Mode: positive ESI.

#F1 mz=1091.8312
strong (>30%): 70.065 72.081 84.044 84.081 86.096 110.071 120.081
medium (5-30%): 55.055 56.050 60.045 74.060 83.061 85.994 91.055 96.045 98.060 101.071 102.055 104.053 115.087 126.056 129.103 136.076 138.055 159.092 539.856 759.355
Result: Small ions: 159.092 C10H11N2+, 138.055 C7H8NO2+, 136.076 C8H10NO+, 129.103 C6H13N2O+, 120.081 C8H10N+, 115.087 C5H11N2O+, 110.071 C5H8N3+, 102.055 C4H8NO2+, 101.071 C4H9N2O+, 98.060 C5H8NO+, 96.045 C5H6NO+, 86.096 C5H12N+, 84.081 C5H10N+, 84.044 C4H6NO+, 83.061 C4H7N2+, 74.060 C3H8NO+, 72.081 C4H10N+, 70.065 C4H8N+, 60.045 C2H6NO+, 56.050 C3H6N+, 55.055 C4H7+. Formula: undetermined. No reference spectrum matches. RT = 5.4 min

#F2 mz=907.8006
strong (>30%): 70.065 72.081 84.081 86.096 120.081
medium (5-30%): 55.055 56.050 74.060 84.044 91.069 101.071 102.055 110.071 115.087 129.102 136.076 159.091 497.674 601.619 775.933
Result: Small ions: 159.091 C10H11N2+, 136.076 C8H10NO+, 129.102 C6H13N2O+, 120.081 C8H10N+, 110.071 C5H8N3+, 102.055 C4H8NO2+, 101.071 C4H9N2O+, 86.096 C5H12N+, 84.081 C5H10N+, 84.044 C4H6NO+, 74.060 C3H8NO+, 72.081 C4H10N+, 70.065 C4H8N+, 56.050 C3H6N+, 55.055 C4H7+. Formula: undetermined. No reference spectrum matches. RT = 5.4 min

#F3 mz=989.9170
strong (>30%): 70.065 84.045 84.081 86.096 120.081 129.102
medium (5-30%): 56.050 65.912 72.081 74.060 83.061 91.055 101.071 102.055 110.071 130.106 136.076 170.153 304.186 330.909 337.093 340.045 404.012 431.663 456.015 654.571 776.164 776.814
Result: Small ions: 136.076 C8H10NO+, 129.102 C6H13N2O+, 120.081 C8H10N+, 110.071 C5H8N3+, 102.055 C4H8NO2+, 101.071 C4H9N2O+, 91.055 C7H7+, 86.096 C5H12N+, 84.081 C5H10N+, 84.045 C4H6NO+, 83.061 C4H7N2+, 74.060 C3H8NO+, 72.081 C4H10N+, 70.065 C4H8N+, 56.050 C3H6N+. Formula: undetermined. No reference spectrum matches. RT = 5.4 min

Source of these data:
Organism: Mus musculus
Acquired on: Q Exactive
Extract: 70% methanol
Genotype: Baat knockout
Material: kidney
Study: BAAT knockout mouse metabolome
Tags: Mouse, bile acid, BAAT
MassIVE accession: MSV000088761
